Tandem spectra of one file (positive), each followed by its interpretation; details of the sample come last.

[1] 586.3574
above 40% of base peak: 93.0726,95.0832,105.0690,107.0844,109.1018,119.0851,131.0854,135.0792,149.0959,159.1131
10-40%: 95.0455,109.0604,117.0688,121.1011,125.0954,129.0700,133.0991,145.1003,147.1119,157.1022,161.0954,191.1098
Best ion formula, uncertain: C30H52NO10+. Retention 3.5 min.

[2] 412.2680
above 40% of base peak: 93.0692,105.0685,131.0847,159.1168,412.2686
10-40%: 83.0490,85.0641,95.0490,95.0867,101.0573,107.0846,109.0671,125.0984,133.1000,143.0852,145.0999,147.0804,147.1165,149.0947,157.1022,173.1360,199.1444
Likely formula C22H34O6 ([M+NH4]+, ion C22H38NO6+). A better scan would help confirm this. (p = 0.88). Retention 3.5 min.
Fragment ions: m/z 412.2686 C22H38NO6+ (precursor); m/z 159.1168 C12H15+; m/z 149.0947 C10H13O+; m/z 147.1165 C11H15+; m/z 147.0804 C10H11O+; m/z 145.0999 C11H13+; m/z 143.0852 C11H11+; m/z 131.0847 C10H11+; m/z 107.0846 C8H11+; m/z 105.0685 C8H9+; m/z 95.0490 C6H7O+; m/z 93.0692 C7H9+; m/z 85.0641 C5H9O+; m/z 83.0490 C5H7O+
Structure candidates for C22H34O6 [M+NH4]+, most likely first: 13% alcyonin, C=C1CC2OC(C3C(C(C)C)CC=C(C)C23)C(C)(O)C(OC(C)=O)CC1OO; 87% not listed

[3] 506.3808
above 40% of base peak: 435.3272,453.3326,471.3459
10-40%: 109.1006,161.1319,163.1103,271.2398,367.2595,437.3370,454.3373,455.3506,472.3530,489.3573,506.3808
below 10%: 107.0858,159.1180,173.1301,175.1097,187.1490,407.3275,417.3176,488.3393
Best ion formula, uncertain: C30H52NO5+. A better scan would help confirm this. (p = 0.71). Retention 3.5 min.
Fragment ions: m/z 506.3808 C30H52NO5+ (precursor); m/z 472.3530 C30H48O4+•; m/z 471.3459 C30H47O4+ (H2O + NH3 lost); m/z 453.3326 C30H45O3+ (2 H2O + NH3 lost); m/z 407.3275 C29H43O+ (CH9NO4 lost); m/z 271.2398 C20H31+; m/z 163.1103 C11H15O+; m/z 109.1006 C8H13+; m/z 107.0858 C8H11+

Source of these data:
Species: Euphorbia amygdaloides
Mass spectrometer: Maxis II q-TOF
Preparation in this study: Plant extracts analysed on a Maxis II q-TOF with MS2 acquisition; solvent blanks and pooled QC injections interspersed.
Project: Various plant parts
Repository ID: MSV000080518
